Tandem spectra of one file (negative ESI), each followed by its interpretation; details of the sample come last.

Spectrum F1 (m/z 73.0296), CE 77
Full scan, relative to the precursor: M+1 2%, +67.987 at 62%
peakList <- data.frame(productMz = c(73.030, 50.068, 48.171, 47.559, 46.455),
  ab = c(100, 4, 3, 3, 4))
Best ion formula, uncertain: C3H5O2-. A better scan would help confirm this. Elutes at 1148 s.

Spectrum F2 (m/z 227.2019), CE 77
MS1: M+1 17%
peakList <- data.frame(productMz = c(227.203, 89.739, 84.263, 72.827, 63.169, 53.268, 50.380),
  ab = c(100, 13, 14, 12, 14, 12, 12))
The ion is C14H27O2-. A better scan would help confirm this. Elutes at 1143 s.

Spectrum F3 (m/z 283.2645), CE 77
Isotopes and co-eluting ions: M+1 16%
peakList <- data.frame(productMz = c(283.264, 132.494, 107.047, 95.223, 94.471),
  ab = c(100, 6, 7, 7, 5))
The ion is C18H35O2-. A better scan would help confirm this. Elutes at 1146 s.

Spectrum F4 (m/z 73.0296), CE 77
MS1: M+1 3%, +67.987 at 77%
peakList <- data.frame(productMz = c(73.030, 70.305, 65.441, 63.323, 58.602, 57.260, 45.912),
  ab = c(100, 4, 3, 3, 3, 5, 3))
The ion is C3H5O2-. A better scan would help confirm this. Elutes at 1141 s.

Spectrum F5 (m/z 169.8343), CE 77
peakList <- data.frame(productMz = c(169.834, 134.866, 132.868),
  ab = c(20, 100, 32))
Reads as inorganic or metal-containing ion. A better scan would help confirm this. Estimated probability 0.78. Elutes at 1154 s.

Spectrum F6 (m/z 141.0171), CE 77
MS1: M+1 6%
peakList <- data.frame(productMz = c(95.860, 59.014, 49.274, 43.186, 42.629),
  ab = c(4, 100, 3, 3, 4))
Best ion formula, uncertain: C4H6NaO4-. Another ion of the same compound would help confirm this. Estimated probability 0.80. Elutes at 1152 s.
Peaks: 59.014 C2H3O2-

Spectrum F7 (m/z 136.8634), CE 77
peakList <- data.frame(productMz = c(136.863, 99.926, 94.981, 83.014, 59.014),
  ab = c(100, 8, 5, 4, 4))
Reads as inorganic or metal-containing ion. A better scan would help confirm this. Estimated probability 0.78. The spectrum may be mixed. Elutes at 1145 s.

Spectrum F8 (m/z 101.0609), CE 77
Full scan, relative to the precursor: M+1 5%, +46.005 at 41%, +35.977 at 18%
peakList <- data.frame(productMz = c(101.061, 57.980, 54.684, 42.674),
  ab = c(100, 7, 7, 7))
The ion is C5H9O2-. A better scan would help confirm this. Elutes at 1154 s.

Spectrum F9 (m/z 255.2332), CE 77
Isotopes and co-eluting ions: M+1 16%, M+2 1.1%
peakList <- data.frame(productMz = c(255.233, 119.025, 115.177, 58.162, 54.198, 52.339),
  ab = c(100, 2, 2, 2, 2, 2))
The ion is C16H31O2-. A better scan would help confirm this. Elutes at 1144 s.

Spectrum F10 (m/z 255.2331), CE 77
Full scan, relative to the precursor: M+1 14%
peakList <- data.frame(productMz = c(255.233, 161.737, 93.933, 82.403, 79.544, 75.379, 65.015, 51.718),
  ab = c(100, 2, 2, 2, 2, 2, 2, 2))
Best ion formula, uncertain: C16H31O2-. A better scan would help confirm this. Elutes at 1155 s.

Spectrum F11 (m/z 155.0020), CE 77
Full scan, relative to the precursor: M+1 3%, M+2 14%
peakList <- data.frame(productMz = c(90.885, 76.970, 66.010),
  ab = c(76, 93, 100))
Best ion formula, uncertain: C3H7O5S-. Elutes at 1143 s.

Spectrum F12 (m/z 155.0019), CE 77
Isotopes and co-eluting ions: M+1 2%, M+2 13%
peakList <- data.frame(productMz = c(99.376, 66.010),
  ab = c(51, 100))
Best ion formula, uncertain: C3H7O5S-. A better scan would help confirm this. Elutes at 1156 s.

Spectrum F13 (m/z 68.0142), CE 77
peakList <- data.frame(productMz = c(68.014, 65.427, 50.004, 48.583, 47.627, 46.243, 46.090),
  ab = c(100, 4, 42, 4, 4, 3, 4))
Likely formula C3H3NO ([M-H]-, ion C3H2NO-). A better scan would help confirm this. Estimated probability 0.85. Elutes at 1141 s.
Peaks: 68.014 precursor; 50.004 C3N-

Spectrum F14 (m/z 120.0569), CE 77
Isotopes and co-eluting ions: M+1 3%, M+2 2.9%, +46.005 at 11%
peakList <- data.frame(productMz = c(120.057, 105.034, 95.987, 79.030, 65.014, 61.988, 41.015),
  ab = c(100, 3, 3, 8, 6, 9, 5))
The ion is C6H6N3-. Estimated probability 0.97. Elutes at 1141 s.
Peaks: 120.057 precursor; 105.034 C5H3N3-•; 79.030 C4H3N2-; 65.014 C3HN2-

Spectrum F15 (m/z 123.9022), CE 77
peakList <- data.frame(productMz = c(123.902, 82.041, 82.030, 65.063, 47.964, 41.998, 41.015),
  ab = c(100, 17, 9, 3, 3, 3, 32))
No confident formula. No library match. The spectrum may be mixed. Elutes at 1141 s.

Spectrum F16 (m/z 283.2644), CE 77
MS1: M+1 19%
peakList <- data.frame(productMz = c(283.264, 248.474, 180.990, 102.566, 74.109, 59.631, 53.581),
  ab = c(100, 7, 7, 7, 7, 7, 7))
Best ion formula, uncertain: C18H35O2-. A better scan would help confirm this. Elutes at 1150 s.

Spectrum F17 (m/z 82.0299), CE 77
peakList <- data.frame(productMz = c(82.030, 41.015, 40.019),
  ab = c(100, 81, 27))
Best ion formula, uncertain: C4H4NO-. A better scan would help confirm this. The spectrum may be mixed. Elutes at 1142 s.

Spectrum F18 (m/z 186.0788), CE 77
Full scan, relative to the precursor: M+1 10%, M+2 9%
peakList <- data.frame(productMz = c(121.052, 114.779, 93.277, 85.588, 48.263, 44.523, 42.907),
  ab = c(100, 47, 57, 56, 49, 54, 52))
The ion is C9H8N5-. A better scan would help confirm this. Much of the strong signal is not assigned to this ion. Elutes at 1147 s.

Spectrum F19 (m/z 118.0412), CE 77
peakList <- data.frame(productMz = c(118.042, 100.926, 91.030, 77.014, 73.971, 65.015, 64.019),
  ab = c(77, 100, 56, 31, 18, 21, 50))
Likely formula C6H5N3 ([M-H]-, ion C6H4N3-). Estimated probability 0.85. The spectrum may be mixed. Elutes at 1141 s.
Peaks: 118.042 precursor; 91.030 C5H3N2-; 77.014 C4HN2-; 65.015 C3HN2-; 64.019 C4H2N-

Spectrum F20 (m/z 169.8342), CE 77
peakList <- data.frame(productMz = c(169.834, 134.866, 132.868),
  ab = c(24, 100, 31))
Reads as inorganic or metal-containing ion. A better scan would help confirm this. Estimated probability 0.78. Elutes at 1151 s.

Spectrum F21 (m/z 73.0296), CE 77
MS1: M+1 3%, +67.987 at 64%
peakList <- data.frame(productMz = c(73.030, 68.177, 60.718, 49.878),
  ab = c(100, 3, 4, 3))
The ion is C3H5O2-. A better scan would help confirm this. Elutes at 1152 s.

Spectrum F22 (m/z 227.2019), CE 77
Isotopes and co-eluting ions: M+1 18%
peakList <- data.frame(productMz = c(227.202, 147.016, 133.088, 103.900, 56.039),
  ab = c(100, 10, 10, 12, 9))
Best ion formula, uncertain: C14H27O2-. Elutes at 1153 s.

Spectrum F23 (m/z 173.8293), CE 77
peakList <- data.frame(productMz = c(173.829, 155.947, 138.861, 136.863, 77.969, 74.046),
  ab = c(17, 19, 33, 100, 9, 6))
Reads as inorganic or metal-containing ion. Estimated probability 0.80. Elutes at 1143 s.

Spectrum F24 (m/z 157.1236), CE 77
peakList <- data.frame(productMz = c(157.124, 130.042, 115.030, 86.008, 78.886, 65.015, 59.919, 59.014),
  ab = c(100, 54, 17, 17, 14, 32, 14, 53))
Likely formula C9H18O2 ([M-H]-, ion C9H17O2-). The spectrum may be mixed. Elutes at 1155 s.

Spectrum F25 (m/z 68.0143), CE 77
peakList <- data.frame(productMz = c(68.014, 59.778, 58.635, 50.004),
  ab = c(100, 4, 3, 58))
Likely formula C3H3NO ([M-H]-, ion C3H2NO-). A better scan would help confirm this. Estimated probability 0.86. Elutes at 1149 s.
Peaks: 68.014 precursor; 50.004 C3N-

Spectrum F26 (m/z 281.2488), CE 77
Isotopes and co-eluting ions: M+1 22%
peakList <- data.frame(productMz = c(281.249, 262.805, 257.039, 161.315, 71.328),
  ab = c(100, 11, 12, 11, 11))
The ion is C18H33O2-. A better scan would help confirm this. Elutes at 1149 s.

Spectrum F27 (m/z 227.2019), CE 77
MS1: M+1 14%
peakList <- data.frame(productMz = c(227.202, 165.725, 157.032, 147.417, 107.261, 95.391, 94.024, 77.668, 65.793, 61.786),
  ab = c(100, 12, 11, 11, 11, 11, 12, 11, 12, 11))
The ion is C14H27O2-. A better scan would help confirm this. Much of the strong signal is not assigned to this ion. Elutes at 1149 s.

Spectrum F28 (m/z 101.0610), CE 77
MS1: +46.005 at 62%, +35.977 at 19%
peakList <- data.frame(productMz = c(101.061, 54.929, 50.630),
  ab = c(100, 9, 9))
The ion is C5H9O2-. A better scan would help confirm this. Elutes at 1150 s.

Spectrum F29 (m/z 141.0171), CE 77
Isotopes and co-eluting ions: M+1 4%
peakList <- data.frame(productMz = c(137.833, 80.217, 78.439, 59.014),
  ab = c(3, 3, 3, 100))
Best ion formula, uncertain: C4H6NaO4-. Another ion of the same compound would help confirm this. Estimated probability 0.84. Elutes at 1148 s.
Peaks: 59.014 C2H3O2-

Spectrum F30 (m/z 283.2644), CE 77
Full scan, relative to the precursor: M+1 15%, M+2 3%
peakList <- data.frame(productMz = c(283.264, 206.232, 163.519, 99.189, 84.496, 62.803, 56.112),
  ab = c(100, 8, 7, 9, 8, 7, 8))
The ion is C18H35O2-. A better scan would help confirm this. Elutes at 1142 s.

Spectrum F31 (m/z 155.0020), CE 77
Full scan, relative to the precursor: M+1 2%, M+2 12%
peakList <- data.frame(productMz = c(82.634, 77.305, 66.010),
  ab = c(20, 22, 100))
Best ion formula, uncertain: C3H7O5S-. A better scan would help confirm this. Elutes at 1146 s.

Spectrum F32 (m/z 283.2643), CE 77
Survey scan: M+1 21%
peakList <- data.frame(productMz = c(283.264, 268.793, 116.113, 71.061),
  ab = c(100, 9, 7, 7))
The ion is C18H35O2-. Elutes at 1154 s.

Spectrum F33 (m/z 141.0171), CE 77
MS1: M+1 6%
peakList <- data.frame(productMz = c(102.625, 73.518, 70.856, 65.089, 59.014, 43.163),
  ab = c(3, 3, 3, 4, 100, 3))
Best ion formula, uncertain: C4H6NaO4-. Another ion of the same compound would help confirm this. Estimated probability 0.87. Elutes at 1144 s.
Peaks: 59.014 C2H3O2-

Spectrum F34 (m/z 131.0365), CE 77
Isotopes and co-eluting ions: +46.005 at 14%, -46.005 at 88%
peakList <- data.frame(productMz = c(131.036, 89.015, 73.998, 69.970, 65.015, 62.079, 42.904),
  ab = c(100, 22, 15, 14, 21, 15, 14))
The ion is C6H3N4-. Elutes at 1141 s.

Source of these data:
Sample origin: Escherichia coli
Acquired on: Thermo Orbitrap Exploris 240
Strain: clinical isolate
Material: bacterial cell pellet
Dose: 4x MIC
Time: 4 h
Project: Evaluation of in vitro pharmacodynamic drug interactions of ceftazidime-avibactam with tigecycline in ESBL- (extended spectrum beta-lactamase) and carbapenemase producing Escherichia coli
